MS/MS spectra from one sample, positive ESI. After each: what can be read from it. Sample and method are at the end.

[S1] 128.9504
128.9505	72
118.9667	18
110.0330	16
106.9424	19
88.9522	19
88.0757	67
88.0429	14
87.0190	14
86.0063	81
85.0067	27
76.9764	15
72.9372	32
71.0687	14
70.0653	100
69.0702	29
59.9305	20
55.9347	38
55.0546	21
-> Likely iron adduct ion: FeC2H3NO2+. A better scan would help confirm this. (p = 0.95). tR 7.1 min.

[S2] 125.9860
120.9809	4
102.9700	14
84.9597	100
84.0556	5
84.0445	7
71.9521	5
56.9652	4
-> Likely calcium adduct ion: CaC3H4NO2+. (p = 0.65). tR 7.1 min.

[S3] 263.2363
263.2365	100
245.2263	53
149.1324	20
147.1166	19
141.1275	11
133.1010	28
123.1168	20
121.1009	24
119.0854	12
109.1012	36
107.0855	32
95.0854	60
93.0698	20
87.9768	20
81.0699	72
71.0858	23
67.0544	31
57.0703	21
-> The ion is C18H31O+. Likely class: Fatty Acyls. (p = 1.00). tR 7.1 min.
Annotated peaks: m/z 57.0703 C4H9+ | m/z 67.0544 C5H7+ | m/z 71.0858 C5H11+ | m/z 81.0699 C6H9+ | m/z 93.0698 C7H9+ | m/z 95.0854 C7H11+ | m/z 107.0855 C8H11+ | m/z 109.1012 C8H13+ | m/z 119.0854 C9H11+ | m/z 121.1009 C9H13+ | m/z 123.1168 C9H15+ | m/z 133.1010 C10H13+ | m/z 141.1275 C9H17O+ | m/z 147.1166 C11H15+ | m/z 149.1324 C11H17+ | m/z 245.2263 C18H29+ | m/z 263.2365 precursor

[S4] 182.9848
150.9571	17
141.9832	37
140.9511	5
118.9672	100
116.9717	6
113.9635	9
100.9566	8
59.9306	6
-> Likely inorganic or metal-containing ion. (p = 0.80). tR 7.2 min.

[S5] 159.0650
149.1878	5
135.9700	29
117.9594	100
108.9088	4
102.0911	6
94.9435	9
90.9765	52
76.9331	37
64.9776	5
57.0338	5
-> Likely inorganic or metal-containing ion. (p = 0.80). tR 7.3 min.

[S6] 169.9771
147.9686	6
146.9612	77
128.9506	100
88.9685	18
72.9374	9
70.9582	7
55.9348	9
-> Likely inorganic or metal-containing ion. (p = 0.80). tR 7.3 min.

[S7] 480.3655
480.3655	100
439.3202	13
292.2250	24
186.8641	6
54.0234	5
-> Tentative composition C26H51NNaO5+. (p = 0.72). tR 7.4 min.
Annotated peaks: m/z 292.2250 C16H31NNaO2+ | m/z 480.3655 precursor

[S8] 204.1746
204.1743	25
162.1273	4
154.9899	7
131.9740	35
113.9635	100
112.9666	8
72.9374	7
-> Tentative composition C14H22N+. This ion alone may not settle the call. Much of the strong signal is not assigned to this ion. tR 7.4 min.

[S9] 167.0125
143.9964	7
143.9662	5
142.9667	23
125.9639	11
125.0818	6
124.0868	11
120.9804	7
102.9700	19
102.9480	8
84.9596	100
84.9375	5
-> Likely inorganic or metal-containing ion. (p = 0.80). tR 7.5 min.

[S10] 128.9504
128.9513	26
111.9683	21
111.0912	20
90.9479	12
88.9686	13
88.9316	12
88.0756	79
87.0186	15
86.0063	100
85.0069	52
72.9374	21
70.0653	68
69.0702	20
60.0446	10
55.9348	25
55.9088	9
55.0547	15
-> Likely iron adduct ion: FeC2H3NO2+. A better scan would help confirm this. (p = 0.95). tR 7.5 min.

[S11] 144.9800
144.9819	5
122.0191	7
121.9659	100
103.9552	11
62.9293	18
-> Likely inorganic or metal-containing ion. (p = 0.80). tR 7.5 min.

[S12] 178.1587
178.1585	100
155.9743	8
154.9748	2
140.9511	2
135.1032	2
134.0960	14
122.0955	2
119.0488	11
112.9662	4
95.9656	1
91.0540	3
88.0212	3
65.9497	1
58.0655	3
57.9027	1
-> Likely formula C12H19N ([M+H]+, ion C12H20N+). tR 7.6 min.

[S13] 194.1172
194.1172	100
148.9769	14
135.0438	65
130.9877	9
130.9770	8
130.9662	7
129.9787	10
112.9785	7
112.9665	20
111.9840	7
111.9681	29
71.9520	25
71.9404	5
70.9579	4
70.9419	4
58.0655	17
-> Likely formula C11H16NO2 ([M]+, ion C11H16NO2+). tR 7.6 min.

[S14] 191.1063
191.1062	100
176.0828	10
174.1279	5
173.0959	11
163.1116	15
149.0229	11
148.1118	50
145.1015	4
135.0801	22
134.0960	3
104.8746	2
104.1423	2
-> Likely formula C12H14O2 ([M+H]+, ion C12H15O2+). tR 7.6 min.

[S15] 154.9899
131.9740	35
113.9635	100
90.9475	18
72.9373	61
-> Likely inorganic or metal-containing ion. (p = 0.80). tR 7.6 min.

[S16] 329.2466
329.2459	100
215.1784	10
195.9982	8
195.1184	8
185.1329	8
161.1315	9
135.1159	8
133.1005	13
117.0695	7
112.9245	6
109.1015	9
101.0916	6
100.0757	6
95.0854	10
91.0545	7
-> Tentative composition C22H33O2+. (p = 0.76). tR 7.7 min.
Structure candidates, most likely first: 0.09 CC(=O)OC1CCC2(C)C3CC4C5CC3(CCC2C1(C)CO)CC45C as [M+H-H2O]+ | 0.04 CCOC(=O)C=C(C)C=CC=C(C)C=C1CCCC(C)=C1C(C)C as [M+H]+ | 0.87 none of these
Annotated peaks: m/z 91.0545 C7H7+ | m/z 95.0854 C7H11+ | m/z 109.1015 C8H13+ | m/z 117.0695 C9H9+ | m/z 133.1005 C10H13+ | m/z 135.1159 C10H15+ | m/z 161.1315 C12H17+ | m/z 185.1329 C14H17+ | m/z 215.1784 C16H23+ | m/z 329.2459 precursor

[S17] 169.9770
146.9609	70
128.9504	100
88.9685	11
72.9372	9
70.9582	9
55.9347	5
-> Likely inorganic or metal-containing ion. (p = 0.80). tR 7.7 min.

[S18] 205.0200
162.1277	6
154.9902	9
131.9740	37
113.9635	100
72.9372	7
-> Likely inorganic or metal-containing ion. (p = 0.80). tR 7.8 min.

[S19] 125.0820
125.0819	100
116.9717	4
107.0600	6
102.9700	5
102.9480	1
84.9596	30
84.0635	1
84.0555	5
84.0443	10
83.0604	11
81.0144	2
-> Likely formula C5H8N4 ([M+H]+, ion C5H9N4+). tR 7.8 min.

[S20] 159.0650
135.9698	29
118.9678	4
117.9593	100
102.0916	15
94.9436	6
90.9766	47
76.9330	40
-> Likely inorganic or metal-containing ion. A better scan would help confirm this. (p = 0.78). tR 7.8 min.

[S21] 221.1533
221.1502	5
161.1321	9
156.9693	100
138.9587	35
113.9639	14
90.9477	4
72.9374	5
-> Tentative composition C14H21O2+. Much of the strong signal is not assigned to this ion. tR 7.8 min.

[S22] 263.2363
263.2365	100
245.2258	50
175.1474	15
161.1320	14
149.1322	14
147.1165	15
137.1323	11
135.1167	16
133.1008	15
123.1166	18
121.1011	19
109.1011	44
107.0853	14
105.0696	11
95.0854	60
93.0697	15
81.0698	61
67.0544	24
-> The ion is C18H31O+. Likely class: Fatty Acyls. (p = 1.00). tR 7.9 min.
Annotated peaks: m/z 67.0544 C5H7+ | m/z 81.0698 C6H9+ | m/z 93.0697 C7H9+ | m/z 95.0854 C7H11+ | m/z 105.0696 C8H9+ | m/z 107.0853 C8H11+ | m/z 109.1011 C8H13+ | m/z 121.1011 C9H13+ | m/z 123.1166 C9H15+ | m/z 133.1008 C10H13+ | m/z 135.1167 C10H15+ | m/z 137.1323 C10H17+ | m/z 147.1165 C11H15+ | m/z 149.1322 C11H17+ | m/z 161.1320 C12H17+ | m/z 175.1474 C13H19+ | m/z 245.2258 C18H29+ | m/z 263.2365 precursor

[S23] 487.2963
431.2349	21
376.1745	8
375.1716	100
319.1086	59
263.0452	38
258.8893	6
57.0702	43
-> Tentatively CC(C)(C)c1cc2c(c(C(C)(C)C)c1)OP(=O)(O)Oc1c(cc(C(C)(C)C)cc1C(C)(C)C)C2 (C29H43O4P, [M+H]+). Likely class: Organic phosphoric acids and derivatives. (p = 0.53). tR 7.9 min.
Structure candidates for C29H43O4P [M+H]+, most likely first: 0.53 CC(C)(C)c1cc2c(c(C(C)(C)C)c1)OP(=O)(O)Oc1c(cc(C(C)(C)C)cc1C(C)(C)C)C2 | 0.04 CC(C)(C)c1ccc2c(C(C)(C)C)c1Cc1c(C(C)(C)C)ccc(c1C(C)(C)C)OP(=O)(O)O2 | 0.04 COP1(=O)Oc2c(cc(C(C)(C)C)cc2C(C)(C)C)-c2cc(C(C)(C)C)cc(C(C)(C)C)c2O1 | 0.04 CC(C)(C)c1cc2c(c(C(C)(C)C)c1)Cc1c(cc(C(C)(C)C)cc1C(C)(C)C)OP(=O)(O)O2 | 0.35 none of these
Annotated peaks: m/z 57.0702 C4H9+ | m/z 263.0452 C13H12O4P+ | m/z 319.1086 C17H20O4P+ | m/z 375.1716 C21H28O4P+ | m/z 431.2349 C25H36O4P+

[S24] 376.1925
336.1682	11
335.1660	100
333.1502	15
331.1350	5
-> Ranked ion formulas (unconfirmed): C21H30NO3S+ (score 0.11, explains 61%). tR 7.9 min.

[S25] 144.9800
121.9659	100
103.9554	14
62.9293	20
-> Likely inorganic or metal-containing ion. A better scan would help confirm this. (p = 0.77). tR 7.9 min.

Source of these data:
Source: Rattus norvegicus
Acquired on: Q Exactive
Study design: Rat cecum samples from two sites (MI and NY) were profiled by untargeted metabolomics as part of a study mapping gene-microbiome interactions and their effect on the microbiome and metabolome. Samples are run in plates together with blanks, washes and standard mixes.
Setting: site NY
Extract: 50% MeOH
Material: cecum
Method: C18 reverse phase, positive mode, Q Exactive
Project: CMI - SEED - Cecum Metabolomics
Keywords: rat, cecum, SEED, CMI
